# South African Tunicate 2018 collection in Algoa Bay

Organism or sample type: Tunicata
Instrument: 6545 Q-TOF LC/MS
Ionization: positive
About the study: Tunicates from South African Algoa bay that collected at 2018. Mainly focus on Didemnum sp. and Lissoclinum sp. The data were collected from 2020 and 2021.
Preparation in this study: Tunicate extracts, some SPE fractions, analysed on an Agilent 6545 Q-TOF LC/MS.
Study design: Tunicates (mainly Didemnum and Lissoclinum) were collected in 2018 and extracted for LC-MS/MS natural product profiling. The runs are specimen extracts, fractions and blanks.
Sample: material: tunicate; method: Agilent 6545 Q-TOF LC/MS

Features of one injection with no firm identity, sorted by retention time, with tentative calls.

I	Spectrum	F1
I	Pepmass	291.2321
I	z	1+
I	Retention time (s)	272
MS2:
55.055 ... 999 "C4H7+"
65.039 ... 163 "C5H5+"
67.055 ... 468 "C5H7+"
69.071 ... 153 "C5H9+"
77.039 ... 256 "C6H5+"
79.054 ... 643 "C6H7+"
91.054 ... 787 "C7H7+"
95.084 ... 175
105.069 ... 466 "C8H9+"
107.085 ... 153 "C8H11+"
128.061 ... 298 "C10H8+•"
129.068 ... 188
141.069 ... 168 "C11H9+"
157.095 ... 147
Call: Ion C19H31O2+, likely [M+H]+ of C19H30O2; structure open.

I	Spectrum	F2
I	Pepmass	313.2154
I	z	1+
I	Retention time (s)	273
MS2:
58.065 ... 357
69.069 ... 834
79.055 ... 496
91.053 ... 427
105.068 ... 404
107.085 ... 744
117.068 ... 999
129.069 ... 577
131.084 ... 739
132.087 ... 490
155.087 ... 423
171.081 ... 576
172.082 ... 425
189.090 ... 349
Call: Best ion formula, uncertain: C21H29O2+.

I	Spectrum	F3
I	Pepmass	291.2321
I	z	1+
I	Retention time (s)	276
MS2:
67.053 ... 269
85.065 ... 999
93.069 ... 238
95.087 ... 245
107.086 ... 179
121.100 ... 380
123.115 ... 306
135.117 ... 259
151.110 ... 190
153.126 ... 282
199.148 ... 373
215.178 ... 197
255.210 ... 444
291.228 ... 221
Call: The ion is C19H31O2+.

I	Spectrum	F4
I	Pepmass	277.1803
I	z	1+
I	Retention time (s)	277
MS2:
51.022 ... 163 "C4H3+"
53.038 ... 169 "C4H5+"
55.018 ... 999 "C3H3O+"
55.055 ... 380 "C4H7+"
66.043 ... 128
67.054 ... 375 "C5H7+"
77.039 ... 184 "C6H5+"
78.042 ... 127
79.054 ... 383 "C6H7+"
80.057 ... 134
81.068 ... 163
82.072 ... 105
91.054 ... 364 "C7H7+"
115.054 ... 151 "C9H7+"
Call: Ion C17H25O3+, likely [M+H]+ of C17H24O3; structure open.

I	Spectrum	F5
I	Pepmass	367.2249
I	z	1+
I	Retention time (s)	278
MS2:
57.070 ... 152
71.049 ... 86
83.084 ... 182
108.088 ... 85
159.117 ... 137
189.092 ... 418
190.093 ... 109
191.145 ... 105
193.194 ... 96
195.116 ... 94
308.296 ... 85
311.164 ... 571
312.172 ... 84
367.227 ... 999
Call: The ion is C22H32NaO3+. This ion alone may not settle the call.

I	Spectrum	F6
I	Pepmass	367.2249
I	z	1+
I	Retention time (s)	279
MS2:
55.054 ... 297 "C4H7+"
57.070 ... 231 "C4H9+"
67.055 ... 403
83.049 ... 162 "C5H7O+"
95.085 ... 227 "C7H11+"
105.071 ... 330 "C8H9+"
133.101 ... 416 "C10H13+"
145.064 ... 176
146.072 ... 451 "C10H10O+•"
161.096 ... 860 "C11H13O+"
162.098 ... 156
185.037 ... 145
189.091 ... 999 "C12H13O2+"
190.095 ... 208
Call: Best ion formula, uncertain: C22H32NaO3+.
Candidates for C22H32O3 [M+Na]+, with the chance of each: Testosterone propionate, CCC(=O)OC1CCC2C3CCC4=CC(=O)CCC4(C)C3CCC12C: 24% | Medrysone, CC(=O)C1CCC2C3CC(C)C4=CC(=O)CCC4(C)C3C(O)CC12C: 7% | something else: 69%

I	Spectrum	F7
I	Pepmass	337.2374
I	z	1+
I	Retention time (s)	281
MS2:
55.055 ... 200 "C4H7+"
57.034 ... 300 "C3H5O+"
67.055 ... 202 "C5H7+"
69.070 ... 266 "C5H9+"
79.053 ... 109
81.069 ... 257 "C6H9+"
83.049 ... 118 "C5H7O+"
83.084 ... 155
93.070 ... 202 "C7H9+"
109.063 ... 139
135.079 ... 139
142.075 ... 132
165.090 ... 999 "C10H13O2+"
263.200 ... 147 "C17H27O2+"
Call: Ion C20H33O4+, likely [M+H]+ of C20H32O4; structure open.

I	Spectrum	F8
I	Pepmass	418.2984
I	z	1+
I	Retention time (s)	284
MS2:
57.070 ... 219 "C4H9+"
69.070 ... 299 "C5H9+"
71.085 ... 274 "C5H11+"
83.085 ... 205 "C6H11+"
95.085 ... 119 "C7H11+"
97.102 ... 108 "C7H13+"
107.086 ... 119 "C8H11+"
125.095 ... 119 "C8H13O+"
126.023 ... 999 "C2H8NO3S+"
149.132 ... 134 "C11H17+"
151.077 ... 112
219.135 ... 109
233.150 ... 113
418.298 ... 344 "precursor"
Call: Tentatively the lipid FA 20:1 amide of taurine (C22H43NO4S, [M+H]+).

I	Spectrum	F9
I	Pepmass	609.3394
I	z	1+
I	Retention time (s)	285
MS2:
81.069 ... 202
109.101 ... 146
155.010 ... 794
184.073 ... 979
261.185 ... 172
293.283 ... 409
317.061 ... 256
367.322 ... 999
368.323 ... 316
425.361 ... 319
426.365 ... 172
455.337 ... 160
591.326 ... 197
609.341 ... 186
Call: Mass differences fit H2O to 591.326. Fragments with one fitting formula: 109.101 C8H13+. No confident formula. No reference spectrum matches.

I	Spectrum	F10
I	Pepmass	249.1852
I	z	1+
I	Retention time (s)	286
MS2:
53.039 ... 489 "C4H5+"
55.054 ... 454 "C4H7+"
65.039 ... 999 "C5H5+"
66.044 ... 200
67.054 ... 703 "C5H7+"
68.058 ... 193
77.039 ... 643 "C6H5+"
79.054 ... 832 "C6H7+"
80.058 ... 180
81.070 ... 354 "C6H9+"
91.054 ... 712 "C7H7+"
95.049 ... 239 "C6H7O+"
105.070 ... 134 "C8H9+"
193.090 ... 153
Call: Ion C16H25O2+, likely [M+H]+ of C16H24O2; structure open.

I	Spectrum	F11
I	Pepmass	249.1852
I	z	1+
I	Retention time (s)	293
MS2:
51.023 ... 184 "C4H3+"
53.038 ... 227 "C4H5+"
65.039 ... 999 "C5H5+"
67.053 ... 183 "C5H7+"
77.037 ... 129
78.041 ... 103
79.054 ... 293 "C6H7+"
81.071 ... 197 "C6H9+"
91.054 ... 229 "C7H7+"
114.904 ... 64
115.052 ... 100
187.946 ... 80
191.987 ... 74
201.070 ... 58
Call: Ion C16H25O2+, likely [M+H]+ of C16H24O2; structure open.

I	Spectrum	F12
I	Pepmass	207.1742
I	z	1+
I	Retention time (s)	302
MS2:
55.019 ... 251 "C3H3O+"
55.055 ... 500 "C4H7+"
65.039 ... 174 "C5H5+"
67.054 ... 999 "C5H7+"
77.038 ... 235 "C6H5+"
79.053 ... 141
81.070 ... 440 "C6H9+"
91.054 ... 252 "C7H7+"
93.069 ... 194 "C7H9+"
94.041 ... 195 "C6H6O+•"
95.048 ... 139 "C6H7O+"
95.083 ... 331
109.064 ... 194 "C7H9O+"
182.003 ... 226
Call: Ion C14H23O+, likely [M+H]+ of C14H22O; structure open.

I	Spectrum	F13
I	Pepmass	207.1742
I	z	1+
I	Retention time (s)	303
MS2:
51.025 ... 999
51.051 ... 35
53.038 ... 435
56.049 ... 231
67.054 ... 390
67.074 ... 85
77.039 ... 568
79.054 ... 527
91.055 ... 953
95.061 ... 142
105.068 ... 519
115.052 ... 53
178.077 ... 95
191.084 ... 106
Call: Ion C14H23O+, likely [M+H]+ of C14H22O; structure open.

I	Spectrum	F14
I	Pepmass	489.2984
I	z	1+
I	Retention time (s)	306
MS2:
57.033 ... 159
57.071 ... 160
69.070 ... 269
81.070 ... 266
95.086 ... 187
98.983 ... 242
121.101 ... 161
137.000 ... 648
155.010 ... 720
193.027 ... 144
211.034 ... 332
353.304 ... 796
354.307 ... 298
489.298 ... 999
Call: Fragments with one fitting formula: 121.101 C9H13+, 95.086 C7H11+, 81.070 C6H9+, 69.070 C5H9+, 57.033 C3H5O+. No confident formula. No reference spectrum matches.

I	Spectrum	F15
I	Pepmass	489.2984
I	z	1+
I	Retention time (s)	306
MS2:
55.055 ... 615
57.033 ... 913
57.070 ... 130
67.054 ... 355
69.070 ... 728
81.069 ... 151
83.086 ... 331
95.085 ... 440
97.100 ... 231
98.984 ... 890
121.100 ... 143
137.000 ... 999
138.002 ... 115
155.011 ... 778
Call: Fragments with one fitting formula: 121.100 C9H13+, 95.085 C7H11+, 83.086 C6H11+, 81.069 C6H9+, 69.070 C5H9+, 67.054 C5H7+, 57.070 C4H9+, 57.033 C3H5O+, 55.055 C4H7+. No confident formula. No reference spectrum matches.
